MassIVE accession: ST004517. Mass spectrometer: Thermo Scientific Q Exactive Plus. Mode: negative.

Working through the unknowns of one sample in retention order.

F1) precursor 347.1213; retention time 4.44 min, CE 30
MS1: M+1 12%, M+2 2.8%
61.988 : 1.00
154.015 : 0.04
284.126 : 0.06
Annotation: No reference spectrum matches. Candidate ion formulas, none certain: C12H19N4O8-, score 0.65.

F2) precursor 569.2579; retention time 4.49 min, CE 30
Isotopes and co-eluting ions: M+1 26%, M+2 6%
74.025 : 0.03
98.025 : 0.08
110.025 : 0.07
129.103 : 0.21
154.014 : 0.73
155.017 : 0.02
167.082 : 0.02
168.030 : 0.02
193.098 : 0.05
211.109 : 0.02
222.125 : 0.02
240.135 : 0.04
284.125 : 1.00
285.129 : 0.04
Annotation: Possibly a dimer of the ion at 284.125. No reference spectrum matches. No formula scored well.

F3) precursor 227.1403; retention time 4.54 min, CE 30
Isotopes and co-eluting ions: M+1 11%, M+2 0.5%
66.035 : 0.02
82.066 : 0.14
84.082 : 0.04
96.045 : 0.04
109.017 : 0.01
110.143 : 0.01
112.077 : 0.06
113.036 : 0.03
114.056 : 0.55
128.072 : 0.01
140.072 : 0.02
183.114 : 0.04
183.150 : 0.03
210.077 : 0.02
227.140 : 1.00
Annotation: Fragments: 114.056 C5H8NO2-, 112.077 C6H10NO-, 82.066 C5H8N-. Likely Leucylproline, CC(C)CC(N)C(=O)N1CCCC1C(=O)O or a close isomer (C11H20N2O3, [M-H]-). Class: Carboxylic acids and derivatives. (p = 0.74).
Structure candidates for C11H20N2O3 [M-H]-, most likely first: 74% Leucylproline, CC(C)CC(N)C(=O)N1CCCC1C(=O)O | 8% H-Ile-Pro-OH, CCC(C)C(N)C(=O)N1CCCC1C(=O)O | 18% something else

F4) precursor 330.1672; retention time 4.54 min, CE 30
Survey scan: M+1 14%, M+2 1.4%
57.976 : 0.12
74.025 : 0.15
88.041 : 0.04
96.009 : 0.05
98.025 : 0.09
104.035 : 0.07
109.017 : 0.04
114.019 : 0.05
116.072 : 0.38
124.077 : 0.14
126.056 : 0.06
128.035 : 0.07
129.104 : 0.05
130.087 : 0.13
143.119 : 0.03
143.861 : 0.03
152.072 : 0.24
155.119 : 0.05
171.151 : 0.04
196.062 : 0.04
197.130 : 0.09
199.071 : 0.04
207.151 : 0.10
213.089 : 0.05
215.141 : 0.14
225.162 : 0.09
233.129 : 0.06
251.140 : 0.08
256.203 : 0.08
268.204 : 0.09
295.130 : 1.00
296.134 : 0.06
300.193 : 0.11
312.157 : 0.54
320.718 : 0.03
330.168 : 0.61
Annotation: Tentatively Asp-Val-Val, CC(C)C(NC(=O)C(NC(=O)C(N)CC(=O)O)C(C)C)C(=O)O or a related isomer (C14H25N3O6, [M-H]-). Class: Polypeptides. (p = 0.51).
Structure candidates for C14H25N3O6 [M-H]-, most likely first: 51% Asp-Val-Val, CC(C)C(NC(=O)C(NC(=O)C(N)CC(=O)O)C(C)C)C(=O)O | 49% something else

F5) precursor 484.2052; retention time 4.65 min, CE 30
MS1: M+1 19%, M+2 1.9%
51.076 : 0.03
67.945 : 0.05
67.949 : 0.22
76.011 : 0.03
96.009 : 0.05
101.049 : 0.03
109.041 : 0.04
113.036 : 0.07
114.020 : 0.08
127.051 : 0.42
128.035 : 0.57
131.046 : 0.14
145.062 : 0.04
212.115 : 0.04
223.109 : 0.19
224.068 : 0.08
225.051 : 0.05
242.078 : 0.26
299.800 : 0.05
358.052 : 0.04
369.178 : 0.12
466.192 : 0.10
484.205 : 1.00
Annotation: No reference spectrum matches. No formula scored well.

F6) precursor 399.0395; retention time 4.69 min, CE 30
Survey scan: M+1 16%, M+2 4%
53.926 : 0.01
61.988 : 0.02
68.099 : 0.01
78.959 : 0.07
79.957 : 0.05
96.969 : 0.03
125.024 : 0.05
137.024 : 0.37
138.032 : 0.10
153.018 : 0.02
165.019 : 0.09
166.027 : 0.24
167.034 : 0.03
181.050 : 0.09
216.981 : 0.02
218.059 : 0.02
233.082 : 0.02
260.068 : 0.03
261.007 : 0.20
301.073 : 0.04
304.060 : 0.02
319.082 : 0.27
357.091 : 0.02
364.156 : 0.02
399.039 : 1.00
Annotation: Tentatively COc1c(O)cc(C2Oc3cc(O)cc(O)c3CC2O)cc1OS(=O)(=O)O or a related isomer (C16H16O10S, [M-H]-). Class: Flavonoids. (p = 0.52).
Structure candidates for C16H16O10S [M-H]-, most likely first: 18% COc1c(O)cc(C2Oc3cc(O)cc(O)c3CC2O)cc1OS(=O)(=O)O | 82% something else

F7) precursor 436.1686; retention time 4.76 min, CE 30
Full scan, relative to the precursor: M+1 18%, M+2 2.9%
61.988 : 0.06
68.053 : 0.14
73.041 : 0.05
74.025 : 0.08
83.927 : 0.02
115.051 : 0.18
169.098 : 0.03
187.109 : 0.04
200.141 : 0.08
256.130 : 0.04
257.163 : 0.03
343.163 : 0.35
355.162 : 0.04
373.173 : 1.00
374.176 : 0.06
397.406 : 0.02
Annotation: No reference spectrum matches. No formula scored well.

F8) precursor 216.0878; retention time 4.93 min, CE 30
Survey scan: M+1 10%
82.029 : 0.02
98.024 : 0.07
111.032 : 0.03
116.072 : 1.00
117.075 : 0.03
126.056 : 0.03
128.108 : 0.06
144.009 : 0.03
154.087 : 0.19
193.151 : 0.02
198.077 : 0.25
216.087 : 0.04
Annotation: [M-H]- of C9H15NO5; best candidate, uncertain: 2-(3-carboxypropanoylamino)-3-methylbutanoic acid, CC(C)C(NC(=O)CCC(=O)O)C(=O)O. Class: Carboxylic acids and derivatives. (p = 0.67).
Structure candidates for C9H15NO5 [M-H]-, most likely first: 67% 2-(3-carboxypropanoylamino)-3-methylbutanoic acid, CC(C)C(NC(=O)CCC(=O)O)C(=O)O | 8% N-(3-carboxypropanoyl)-norvaline, CCCC(NC(=O)CCC(=O)O)C(=O)O | 25% something else

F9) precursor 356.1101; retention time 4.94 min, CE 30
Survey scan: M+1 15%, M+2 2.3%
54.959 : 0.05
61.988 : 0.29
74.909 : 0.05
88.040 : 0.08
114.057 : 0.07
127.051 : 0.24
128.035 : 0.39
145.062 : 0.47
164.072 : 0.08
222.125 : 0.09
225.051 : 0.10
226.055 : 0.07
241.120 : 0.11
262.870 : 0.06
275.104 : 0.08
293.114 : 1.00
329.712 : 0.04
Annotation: Fragment formulas: 241.120 C11H17N2O4-, 145.062 C5H9N2O3-, 128.035 C5H6NO3-, 127.051 C5H7N2O2-. Best ion formula, uncertain: C14H18N3O8-. (p = 0.74)

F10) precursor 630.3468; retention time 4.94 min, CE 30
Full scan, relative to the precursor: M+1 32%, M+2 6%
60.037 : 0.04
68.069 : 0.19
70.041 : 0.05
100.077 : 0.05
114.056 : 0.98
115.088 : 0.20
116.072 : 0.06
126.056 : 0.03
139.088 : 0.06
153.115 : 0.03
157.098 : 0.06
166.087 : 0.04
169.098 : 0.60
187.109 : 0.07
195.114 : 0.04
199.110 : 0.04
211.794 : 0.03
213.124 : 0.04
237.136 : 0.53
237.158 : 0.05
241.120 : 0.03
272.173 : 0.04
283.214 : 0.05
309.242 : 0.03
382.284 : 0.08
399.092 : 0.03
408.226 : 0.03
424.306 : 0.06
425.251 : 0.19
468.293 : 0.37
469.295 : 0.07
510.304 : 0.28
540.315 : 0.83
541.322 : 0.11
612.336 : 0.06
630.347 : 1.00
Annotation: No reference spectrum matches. No formula scored well. Neutral losses: C6H10O5 to 468.293.

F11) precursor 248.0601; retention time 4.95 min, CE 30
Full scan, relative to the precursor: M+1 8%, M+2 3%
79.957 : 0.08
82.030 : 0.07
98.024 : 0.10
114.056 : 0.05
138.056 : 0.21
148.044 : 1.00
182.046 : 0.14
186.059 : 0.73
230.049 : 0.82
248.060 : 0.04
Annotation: Fragments: 230.049 C9H12NO4S-, 186.059 C8H12NO2S-, 182.046 C8H8NO4-, 148.044 C5H10NO2S-, 138.056 C7H8NO2-, 98.024 C4H4NO2-. [M-H]- of C9H15NO5S; best candidate, uncertain: N-succinyl methionine, CSCCC(NC(=O)CCC(=O)O)C(=O)O. Class: Carboxylic acids and derivatives. (p = 0.65).
Structure candidates for C9H15NO5S [M-H]-, most likely first: 65% N-succinyl methionine, CSCCC(NC(=O)CCC(=O)O)C(=O)O | 35% something else

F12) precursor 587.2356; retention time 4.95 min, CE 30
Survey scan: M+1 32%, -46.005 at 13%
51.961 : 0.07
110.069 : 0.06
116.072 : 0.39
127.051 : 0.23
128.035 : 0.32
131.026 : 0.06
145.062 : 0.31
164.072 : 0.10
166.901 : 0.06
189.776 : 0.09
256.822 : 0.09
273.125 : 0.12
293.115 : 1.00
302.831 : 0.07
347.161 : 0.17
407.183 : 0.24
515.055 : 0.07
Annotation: The ion is C28H35N4O10-. This scan alone may not settle the call. (p = 0.97)

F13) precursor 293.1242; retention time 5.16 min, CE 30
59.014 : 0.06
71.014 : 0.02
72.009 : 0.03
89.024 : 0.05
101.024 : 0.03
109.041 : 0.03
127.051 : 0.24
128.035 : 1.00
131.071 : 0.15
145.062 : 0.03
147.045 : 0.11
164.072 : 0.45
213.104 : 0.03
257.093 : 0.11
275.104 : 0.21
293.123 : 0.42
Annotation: The ion is C12H21O8-. This scan alone may not settle the call. Much of the strong signal is not assigned to this ion. The spectrum may be mixed.

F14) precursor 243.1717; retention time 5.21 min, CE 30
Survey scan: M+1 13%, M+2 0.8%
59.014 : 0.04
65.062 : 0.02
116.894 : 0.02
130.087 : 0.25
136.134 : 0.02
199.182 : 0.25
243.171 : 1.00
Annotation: Tentatively Leucylleucine, CC(C)CC(N)C(=O)NC(CC(C)C)C(=O)O or a related isomer (C12H24N2O3, [M-H]-). Class: Carboxylic acids and derivatives. (p = 0.65).
Structure candidates for C12H24N2O3 [M-H]-, most likely first: 16% Leucylleucine, CC(C)CC(N)C(=O)NC(CC(C)C)C(=O)O | 7% H-Leu-Ile-OH, CCC(C)C(NC(=O)C(N)CC(C)C)C(=O)O | 4% H-Ile-Leu-OH, CCC(C)C(N)C(=O)NC(CC(C)C)C(=O)O | 4% Isoleucylisoleucine, CCC(C)C(N)C(=O)NC(C(=O)O)C(C)CC | 69% something else

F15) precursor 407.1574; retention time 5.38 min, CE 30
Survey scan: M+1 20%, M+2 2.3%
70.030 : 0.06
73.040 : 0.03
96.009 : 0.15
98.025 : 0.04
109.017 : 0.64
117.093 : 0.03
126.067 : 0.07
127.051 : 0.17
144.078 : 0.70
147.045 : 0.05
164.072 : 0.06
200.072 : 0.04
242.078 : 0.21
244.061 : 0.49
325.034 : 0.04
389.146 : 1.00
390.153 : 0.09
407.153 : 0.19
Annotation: Tentatively Gln-Asp-Phe, NC(=O)CCC(N)C(=O)NC(CC(=O)O)C(=O)NC(Cc1ccccc1)C(=O)O or a related isomer (C18H24N4O7, [M-H]-). Class: Polypeptides. (p = 0.52).
Structure candidates for C18H24N4O7 [M-H]-, most likely first: 38% Gln-Asp-Phe, NC(=O)CCC(N)C(=O)NC(CC(=O)O)C(=O)NC(Cc1ccccc1)C(=O)O | 62% something else

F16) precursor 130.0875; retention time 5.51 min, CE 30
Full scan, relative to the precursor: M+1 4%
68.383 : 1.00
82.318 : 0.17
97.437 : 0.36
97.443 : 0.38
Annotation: The ion is C6H12NO2-. This scan alone may not settle the call. Much of the strong signal is not assigned to this ion.
